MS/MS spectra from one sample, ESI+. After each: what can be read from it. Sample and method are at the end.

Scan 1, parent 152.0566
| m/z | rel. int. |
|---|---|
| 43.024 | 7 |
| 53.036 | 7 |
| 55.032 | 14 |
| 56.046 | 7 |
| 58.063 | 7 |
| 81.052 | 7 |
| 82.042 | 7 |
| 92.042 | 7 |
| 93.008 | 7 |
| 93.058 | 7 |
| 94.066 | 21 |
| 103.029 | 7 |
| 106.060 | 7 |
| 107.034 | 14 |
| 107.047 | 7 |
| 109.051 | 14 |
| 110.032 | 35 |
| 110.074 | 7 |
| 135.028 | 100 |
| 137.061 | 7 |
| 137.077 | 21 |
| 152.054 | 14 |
Ion formula C5H6N5O+; adduct and structure open. Observed at 3.8 min.

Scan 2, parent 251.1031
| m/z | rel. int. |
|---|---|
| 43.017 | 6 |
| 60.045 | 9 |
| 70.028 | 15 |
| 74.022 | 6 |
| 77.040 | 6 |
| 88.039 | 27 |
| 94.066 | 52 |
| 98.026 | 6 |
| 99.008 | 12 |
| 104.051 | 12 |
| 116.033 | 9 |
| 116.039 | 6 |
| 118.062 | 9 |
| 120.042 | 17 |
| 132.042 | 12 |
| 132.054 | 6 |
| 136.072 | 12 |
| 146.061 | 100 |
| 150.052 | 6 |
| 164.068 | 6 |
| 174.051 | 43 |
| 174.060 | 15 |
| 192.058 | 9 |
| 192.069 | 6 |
Ion formula C12H15N2O4+; adduct and structure open. This scan alone may not settle the call. Observed at 3.7 min.

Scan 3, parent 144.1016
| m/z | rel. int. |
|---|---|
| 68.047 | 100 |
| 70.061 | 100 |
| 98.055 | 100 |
Ion formula C7H14NO2+; adduct and structure open. Much of the strong signal is not assigned to this ion. Observed at 3.7 min.

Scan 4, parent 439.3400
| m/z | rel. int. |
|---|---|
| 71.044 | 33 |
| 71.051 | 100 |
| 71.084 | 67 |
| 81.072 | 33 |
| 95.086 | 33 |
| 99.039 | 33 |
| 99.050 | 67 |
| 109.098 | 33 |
Ion formula C26H47O5+; adduct and structure open. This scan alone may not settle the call. Much of the strong signal is not assigned to this ion. Observed at 3.7 min.

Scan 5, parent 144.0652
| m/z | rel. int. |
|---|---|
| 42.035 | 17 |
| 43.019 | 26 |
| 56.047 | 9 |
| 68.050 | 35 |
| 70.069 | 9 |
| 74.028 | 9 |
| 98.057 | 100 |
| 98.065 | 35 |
Ion formula C6H10NO3+; adduct and structure open. May be an in-source fragment. Observed at 3.8 min.

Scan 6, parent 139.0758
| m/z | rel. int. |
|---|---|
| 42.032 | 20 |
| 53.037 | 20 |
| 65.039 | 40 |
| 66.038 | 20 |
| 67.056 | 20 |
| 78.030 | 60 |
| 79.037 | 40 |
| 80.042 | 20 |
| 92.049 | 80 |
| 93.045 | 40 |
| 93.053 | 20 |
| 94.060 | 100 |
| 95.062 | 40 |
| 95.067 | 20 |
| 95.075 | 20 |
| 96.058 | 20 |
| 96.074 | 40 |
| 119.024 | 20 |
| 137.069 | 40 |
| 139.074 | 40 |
By mass alone: 65.039 C5H5+. The spectrum may be mixed. Observed at 3.7 min.

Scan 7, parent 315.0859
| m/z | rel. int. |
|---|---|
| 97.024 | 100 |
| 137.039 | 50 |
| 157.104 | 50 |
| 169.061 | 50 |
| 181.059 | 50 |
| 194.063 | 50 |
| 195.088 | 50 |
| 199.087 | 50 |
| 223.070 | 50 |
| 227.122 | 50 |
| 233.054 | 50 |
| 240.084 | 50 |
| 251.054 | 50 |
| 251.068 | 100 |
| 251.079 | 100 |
Tentative composition C17H15O6+. This scan alone may not settle the call. Much of the strong signal is not assigned to this ion. Observed at 3.7 min.

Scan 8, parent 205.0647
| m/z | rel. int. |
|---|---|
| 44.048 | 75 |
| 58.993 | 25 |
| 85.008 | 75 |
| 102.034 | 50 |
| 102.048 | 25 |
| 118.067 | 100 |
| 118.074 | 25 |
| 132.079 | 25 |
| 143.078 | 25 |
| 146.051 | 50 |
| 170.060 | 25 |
Ion formula C7H13N2O3S+; adduct and structure open. This scan alone may not settle the call. Much of the strong signal is not assigned to this ion. Observed at 3.7 min.

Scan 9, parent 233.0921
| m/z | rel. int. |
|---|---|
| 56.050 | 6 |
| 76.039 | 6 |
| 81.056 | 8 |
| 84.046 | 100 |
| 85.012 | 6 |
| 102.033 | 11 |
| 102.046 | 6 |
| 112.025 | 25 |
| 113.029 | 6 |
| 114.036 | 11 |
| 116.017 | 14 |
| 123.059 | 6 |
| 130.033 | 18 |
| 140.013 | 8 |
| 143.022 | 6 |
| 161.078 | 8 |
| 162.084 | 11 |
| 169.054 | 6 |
Ion formula C12H13N2O3+; adduct and structure open. This ion alone may not settle the call. The spectrum may be mixed. Observed at 3.7 min.

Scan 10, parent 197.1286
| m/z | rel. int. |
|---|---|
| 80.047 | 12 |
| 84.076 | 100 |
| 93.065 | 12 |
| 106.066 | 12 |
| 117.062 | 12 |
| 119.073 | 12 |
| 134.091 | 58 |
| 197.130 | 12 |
Ion formula C10H17N2O2+; adduct and structure open. This scan alone may not settle the call. Much of the strong signal is not assigned to this ion. Observed at 3.7 min.

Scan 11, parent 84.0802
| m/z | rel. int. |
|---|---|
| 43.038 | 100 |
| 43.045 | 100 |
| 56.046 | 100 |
Tentative composition C5H10N+. Much of the strong signal is not assigned to this ion. The spectrum may be mixed. Observed at 3.8 min.

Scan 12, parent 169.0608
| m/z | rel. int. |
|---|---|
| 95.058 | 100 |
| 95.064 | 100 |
Ion formula C7H9N2O3+; adduct and structure open. This scan alone may not settle the call. Observed at 3.8 min.

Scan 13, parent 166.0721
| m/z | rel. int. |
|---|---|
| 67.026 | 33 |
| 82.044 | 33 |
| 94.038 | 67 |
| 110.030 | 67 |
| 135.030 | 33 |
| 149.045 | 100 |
Tentative composition C6H8N5O+. The call may need more than this one scan. Much of the strong signal is not assigned to this ion. Observed at 3.7 min.

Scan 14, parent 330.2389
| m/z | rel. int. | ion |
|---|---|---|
| 55.053 | 15 |  |
| 72.081 | 100 | C4H10N+ |
| 89.028 | 15 |  |
| 143.151 | 15 |  |
| 169.070 | 15 |  |
| 171.148 | 45 | C9H19N2O+ (C7H13NO3 lost) |
Likely formula C16H31N3O4 ([M+H]+, ion C16H32N3O4+). Observed at 3.7 min.
Ranked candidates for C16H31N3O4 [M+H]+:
Val-Val-Leu, CC(C)CC(NC(=O)C(NC(=O)C(N)C(C)C)C(C)C)C(=O)O: 29%
Val-Val-Ile, CCC(C)C(NC(=O)C(NC(=O)C(N)C(C)C)C(C)C)C(=O)O: 18%
something else: 53%

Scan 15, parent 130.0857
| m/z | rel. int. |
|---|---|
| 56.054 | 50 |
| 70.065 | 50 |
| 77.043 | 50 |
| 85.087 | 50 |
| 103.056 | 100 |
Ion formula C6H12NO2+; adduct and structure open. Much of the strong signal is not assigned to this ion. Observed at 3.7 min.

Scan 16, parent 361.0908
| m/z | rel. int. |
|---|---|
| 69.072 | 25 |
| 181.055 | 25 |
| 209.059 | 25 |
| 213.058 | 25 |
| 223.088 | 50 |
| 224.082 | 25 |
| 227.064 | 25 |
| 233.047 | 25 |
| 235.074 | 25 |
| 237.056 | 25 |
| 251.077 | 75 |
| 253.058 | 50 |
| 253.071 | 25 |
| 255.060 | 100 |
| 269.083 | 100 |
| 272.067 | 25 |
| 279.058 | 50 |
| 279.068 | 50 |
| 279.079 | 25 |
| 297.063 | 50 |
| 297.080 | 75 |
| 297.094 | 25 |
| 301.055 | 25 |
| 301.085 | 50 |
Tentative composition C18H17O8+. This ion alone may not settle the call. Much of the strong signal is not assigned to this ion. Observed at 3.7 min.

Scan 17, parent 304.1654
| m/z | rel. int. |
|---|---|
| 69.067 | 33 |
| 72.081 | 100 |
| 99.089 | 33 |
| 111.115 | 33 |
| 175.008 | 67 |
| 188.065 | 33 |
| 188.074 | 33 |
Tentatively Val-trp, CC(C)C(N)C(=O)NC(Cc1c[nH]c2ccccc12)C(=O)O or a related isomer (C16H21N3O3, [M+H]+). Observed at 3.7 min.

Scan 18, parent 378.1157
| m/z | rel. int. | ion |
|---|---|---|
| 205.073 | 25 |  |
| 213.042 | 25 |  |
| 227.062 | 50 |  |
| 233.056 | 25 |  |
| 244.077 | 25 | C17H10NO+ (CH10O7 lost) |
| 244.105 | 25 |  |
| 251.063 | 75 |  |
| 251.077 | 50 | C9H15O8+ (C9H5N lost) |
| 253.047 | 25 |  |
| 253.073 | 25 |  |
| 255.071 | 50 |  |
| 269.070 | 75 |  |
| 279.058 | 25 |  |
| 279.075 | 50 |  |
| 283.066 | 25 |  |
| 297.077 | 100 | C17H13O5+ (CH7NO3 lost) |
| 301.068 | 50 | C16H13O6+ (C2H7NO2 lost) |
| 343.093 | 50 |  |
Tentative composition C18H20NO8+. This scan alone may not settle the call. Observed at 3.7 min.

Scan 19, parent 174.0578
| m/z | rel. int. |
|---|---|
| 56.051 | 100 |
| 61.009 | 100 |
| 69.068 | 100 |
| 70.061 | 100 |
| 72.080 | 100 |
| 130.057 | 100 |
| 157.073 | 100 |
Tentative composition C7H12NO2S+. This ion alone may not settle the call. Much of the strong signal is not assigned to this ion. Observed at 3.8 min.

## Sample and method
Source: Homo sapiens
Acquired on: ABI Sciex 6600 TripleTOF
Genotype: circLARP2 knockout
Strain: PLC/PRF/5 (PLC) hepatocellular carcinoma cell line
Material: Cultured cells
Run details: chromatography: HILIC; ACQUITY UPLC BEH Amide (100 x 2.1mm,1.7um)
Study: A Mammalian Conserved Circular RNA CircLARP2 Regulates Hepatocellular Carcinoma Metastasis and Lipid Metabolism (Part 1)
